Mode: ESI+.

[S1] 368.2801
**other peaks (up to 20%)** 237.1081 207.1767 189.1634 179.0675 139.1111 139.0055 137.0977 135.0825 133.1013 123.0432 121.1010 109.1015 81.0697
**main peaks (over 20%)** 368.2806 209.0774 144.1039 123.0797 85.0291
Composition C21H38NO4+; not identified further. RT 365 s.

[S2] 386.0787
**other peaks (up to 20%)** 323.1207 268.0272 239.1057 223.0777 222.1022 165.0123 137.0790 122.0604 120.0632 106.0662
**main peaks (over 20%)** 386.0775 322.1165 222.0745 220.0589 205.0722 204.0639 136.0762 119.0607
Likely Cc1c(OCC(F)(F)F)ccnc1CS(=O)(=O)c1nc2ccccc2[nH]1 (C16H14F3N3O3S, [M+H]+). Likely class: Benzimidazoles. (p = 0.85). RT 298 s.
Possible structures for C16H14F3N3O3S [M+H]+ (probability): 85% Cc1c(OCC(F)(F)F)ccnc1CS(=O)(=O)c1nc2ccccc2[nH]1; 6% Cc1c(OCC(F)(F)F)cc[n+]([O-])c1CS(=O)c1nc2ccccc2[nH]1; 9% other
Peaks: m/z 119.0607 C7H7N2+ (piece *c1nc2ccccc2[nH]1); m/z 122.0604 C7H8NO+; m/z 136.0762 C8H10NO+; m/z 165.0123 C7H5N2OS+; m/z 204.0639 C9H9F3NO+ (piece *Cc1nccc(OCC(F)(F)F)c1C); m/z 205.0722 C9H10F3NO+•; m/z 222.1022 C14H12N3+; m/z 239.1057 C14H14F3+; m/z 268.0272 C9H9F3NO3S+ (piece *S(=O)(=O)Cc1nccc(OCC(F)(F)F)c1C); m/z 322.1165 C16H15F3N3O+ (loss of O2S); m/z 386.0775 C16H15F3N3O3S+ precursor

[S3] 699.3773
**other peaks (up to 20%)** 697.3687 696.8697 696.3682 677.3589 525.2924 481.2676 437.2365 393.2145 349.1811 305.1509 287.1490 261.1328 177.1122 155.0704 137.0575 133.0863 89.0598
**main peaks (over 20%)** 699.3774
Low-mass fragments fit 89.0598 C4H9O2+. Often a marker: 89.0598 (polyethylene glycol unit); isomers are possible. RT 266 s.

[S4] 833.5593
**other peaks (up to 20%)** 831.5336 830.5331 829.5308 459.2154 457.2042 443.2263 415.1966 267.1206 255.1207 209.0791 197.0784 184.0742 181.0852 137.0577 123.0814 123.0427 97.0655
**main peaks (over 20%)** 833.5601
Low-mass fragments fit 97.0655 C6H9O+. RT 527 s.

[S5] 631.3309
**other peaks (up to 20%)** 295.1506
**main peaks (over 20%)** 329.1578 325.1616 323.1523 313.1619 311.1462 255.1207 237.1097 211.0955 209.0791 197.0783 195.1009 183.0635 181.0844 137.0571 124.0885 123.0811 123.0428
Unknown. RT 718 s.

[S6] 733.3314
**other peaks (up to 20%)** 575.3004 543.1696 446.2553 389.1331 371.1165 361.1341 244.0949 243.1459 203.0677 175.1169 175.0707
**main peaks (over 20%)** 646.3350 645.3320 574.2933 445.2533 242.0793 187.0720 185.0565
Unassigned. RT 223 s.

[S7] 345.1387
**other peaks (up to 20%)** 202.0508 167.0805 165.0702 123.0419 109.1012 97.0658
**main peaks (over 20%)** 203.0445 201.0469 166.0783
Likely De(carboxymethoxy) cetirizine acetic acid, O=C(O)CN1CCN(C(c2ccccc2)c2ccc(Cl)cc2)CC1 (C19H21ClN2O2, [M+H]+). Likely class: Benzene and substituted derivatives. (p = 0.77). RT 303 s.
Possible structures for C19H21ClN2O2 [M+H]+ (probability): 77% De(carboxymethoxy) cetirizine acetic acid, O=C(O)CN1CCN(C(c2ccccc2)c2ccc(Cl)cc2)CC1; 23% other
Peaks: m/z 165.0702 C13H9+; m/z 166.0783 C13H10+•; m/z 201.0469 C13H10Cl+ (piece *C(c1ccccc1)c1ccc(Cl)cc1)

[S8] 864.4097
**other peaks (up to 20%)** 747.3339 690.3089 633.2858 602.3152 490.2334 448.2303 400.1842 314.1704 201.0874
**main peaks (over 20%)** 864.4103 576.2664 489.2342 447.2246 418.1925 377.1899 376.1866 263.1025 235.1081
Ion formula probably C38H58N9O14+. (p = 0.69). RT 236 s.
Possible structures for C38H57N9O14 [M+H]+ (probability): 15% CC(C)CC(NC(=O)C(Cc1ccccc1)NC(=O)C(N)CC(=O)O)C(=O)NC(C)C(=O)NC(CCC(=O)O)C(=O)NCC(=O)NCC(=O)NCC(=O)NC(C(=O)O)C(C)C (in silico); 85% other
Peaks: m/z 201.0874 C8H13N2O4+; m/z 235.1081 C12H15N2O3+; m/z 263.1025 C13H15N2O4+; m/z 864.4103 C38H58N9O14+ precursor

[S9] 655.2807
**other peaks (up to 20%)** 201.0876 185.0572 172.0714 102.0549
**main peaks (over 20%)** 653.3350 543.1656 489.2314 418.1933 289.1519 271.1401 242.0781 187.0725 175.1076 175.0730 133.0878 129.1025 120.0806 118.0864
Low-mass fragments fit 172.0714 C6H10N3O3+, 120.0806 C8H10N+, 118.0864 C5H12NO2+, 102.0549 C4H8NO2+. Often a marker: 120.0806 (phenylalanine immonium); isomers are possible. RT 237 s.

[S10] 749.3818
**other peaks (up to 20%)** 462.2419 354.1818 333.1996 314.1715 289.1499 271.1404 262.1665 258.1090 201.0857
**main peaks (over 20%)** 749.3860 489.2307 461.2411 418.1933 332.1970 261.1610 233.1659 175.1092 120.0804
Likely formula C34H52N8O11 ([M+H]+, ion C34H53N8O11+). (p = 0.76). RT 222 s.
Peaks: m/z 120.0804 C8H10N+; m/z 175.1092 C7H15N2O3+; m/z 233.1659 C14H21N2O+; m/z 258.1090 C10H16N3O5+; m/z 261.1610 C15H21N2O2+; m/z 289.1499 C9H19N7O4+•; m/z 314.1715 C14H24N3O5+; m/z 332.1970 C18H26N3O3+; m/z 354.1818 C20H24N3O3+; m/z 489.2307 C19H33N6O9+; m/z 749.3860 C34H53N8O11+ precursor

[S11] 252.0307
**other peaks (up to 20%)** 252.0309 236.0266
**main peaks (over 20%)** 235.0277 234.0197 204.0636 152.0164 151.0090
Ranked ion formulas (unconfirmed): C9H11NNaO4S+ 0.28. Neutral losses: H2O to 234.0197. RT 269 s.

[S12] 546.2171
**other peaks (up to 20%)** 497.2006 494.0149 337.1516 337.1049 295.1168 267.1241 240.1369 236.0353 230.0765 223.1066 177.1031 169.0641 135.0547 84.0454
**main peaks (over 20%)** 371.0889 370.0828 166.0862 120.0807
Low-mass fragments fit 120.0807 C8H10N+, 84.0454 C4H6NO+. Often a marker: 120.0807 (phenylalanine immonium); isomers are possible. RT 218 s.

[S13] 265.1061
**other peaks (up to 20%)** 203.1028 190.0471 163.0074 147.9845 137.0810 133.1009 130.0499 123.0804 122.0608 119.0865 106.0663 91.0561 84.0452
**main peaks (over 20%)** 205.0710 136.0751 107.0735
Low-mass fragments fit 130.0499 C5H8NO3+, 122.0608 C7H8NO+, 106.0663 C7H8N+, 84.0452 C4H6NO+. RT 129 s.

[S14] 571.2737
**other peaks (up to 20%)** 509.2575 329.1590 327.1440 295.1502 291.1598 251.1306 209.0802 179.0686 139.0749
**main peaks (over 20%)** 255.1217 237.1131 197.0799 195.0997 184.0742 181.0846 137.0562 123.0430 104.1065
No confident match or formula. RT 420 s.

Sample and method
Species named by the depositors: Homo sapiens
Instrument: maXis
Preparation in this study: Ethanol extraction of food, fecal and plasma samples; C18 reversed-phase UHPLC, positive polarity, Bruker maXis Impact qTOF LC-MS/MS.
Method: C18 RP-UHPLC, positive polarity, Bruker maXis Impact
Extract: ethanol
Title: CIAO C18-LC-MS/MS Positive Polarity
MassIVE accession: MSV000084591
